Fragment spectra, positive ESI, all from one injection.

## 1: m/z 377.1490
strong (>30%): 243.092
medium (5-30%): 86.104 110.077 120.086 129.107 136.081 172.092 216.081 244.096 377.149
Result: Tentatively Riboflavin, Cc1cc2nc3c(=O)[nH]c(=O)nc-3n(CC(O)C(O)C(O)CO)c2cc1C (C17H20N4O6, [M+H]+). A better scan would help confirm this. (p = 0.52). It comes off at 3.2 min.
Fragment ions: 216.081: C16H10N+ | 377.149: C17H21N4O6+ (precursor)
Chance of each structure for C17H20N4O6 [M+H]+: Riboflavin, Cc1cc2nc3c(=O)[nH]c(=O)nc-3n(CC(O)C(O)C(O)CO)c2cc1C (52%) | Cc1ccc2c(nc3c(=O)[nH]c(=O)nc-3n2CC(O)C(O)C(O)CO)c1C (9%) | not listed (39%)

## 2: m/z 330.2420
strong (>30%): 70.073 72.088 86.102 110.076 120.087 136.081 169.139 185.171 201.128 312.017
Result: Best ion formula, uncertain: C16H32N3O4+. A better scan would help confirm this. Some main peaks are unassigned, so the spectrum may be mixed. It comes off at 3.2 min.

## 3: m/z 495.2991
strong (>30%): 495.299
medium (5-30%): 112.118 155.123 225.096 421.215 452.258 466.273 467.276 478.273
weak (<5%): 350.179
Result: Ion C28H39N4O4+, likely [M+H]+ of C28H38N4O4; structure open. (p = 0.77). It comes off at 3.2 min.
Fragment ions: 350.179: C22H24NO3+ | 421.215: C25H29N2O4+ loss of C3H10N2 | 452.258: C26H34N3O4+ loss of C2H5N | 466.273: C27H36N3O4+ loss of CH3N | 478.273: C28H36N3O4+ loss of NH3 | 495.299: C28H39N4O4+ (precursor)
Chance of each structure for C28H38N4O4 [M+H]+: O=C1CC2NCCCNCCCCN(CCCN1)C(=O)CCc1ccc(O)c(c1)Oc1ccc2cc1 (in silico) (17%) | not listed (83%)

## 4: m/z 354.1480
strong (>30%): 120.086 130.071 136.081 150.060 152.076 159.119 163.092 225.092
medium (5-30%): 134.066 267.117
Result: Best ion formula, uncertain: C19H20N3O4+. Some main peaks are unassigned, so the spectrum may be mixed. It comes off at 3.2 min.

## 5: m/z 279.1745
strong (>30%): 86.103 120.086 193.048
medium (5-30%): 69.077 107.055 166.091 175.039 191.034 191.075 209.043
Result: Best ion formula, uncertain: C15H23N2O3+. A better scan would help confirm this. Some main peaks are unassigned, so the spectrum may be mixed. It comes off at 3.3 min.

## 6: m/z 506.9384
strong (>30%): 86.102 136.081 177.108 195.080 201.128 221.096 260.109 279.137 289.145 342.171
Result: No confident match or formula. It comes off at 3.3 min.

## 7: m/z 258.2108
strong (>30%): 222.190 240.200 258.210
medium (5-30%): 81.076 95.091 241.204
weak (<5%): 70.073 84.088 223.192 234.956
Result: Mass differences fit H2O to 240.200, 2 H2O to 222.190. It comes off at 3.3 min.

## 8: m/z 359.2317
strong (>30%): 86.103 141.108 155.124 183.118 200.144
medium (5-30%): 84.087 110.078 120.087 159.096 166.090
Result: Best ion formula, uncertain: C16H31N4O5+. A better scan would help confirm this. Some main peaks are unassigned, so the spectrum may be mixed. It comes off at 3.3 min.

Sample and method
Organism or sample type: Mus musculus
Mass spectrometer: impact
Study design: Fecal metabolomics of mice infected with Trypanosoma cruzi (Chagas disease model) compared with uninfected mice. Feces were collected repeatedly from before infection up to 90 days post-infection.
Run details: extract: 50% methanol; treatment: uninfected control; material: feces; method: LC-MS C18 positive ESI, maXis Impact; time: day 64 post-infection; health: healthy; latitude and longitude as deposited: 32.84 N, 117.26 W; infection phase: post
Tags: Chagas, fecal, Trypanosoma cruzi
Accession: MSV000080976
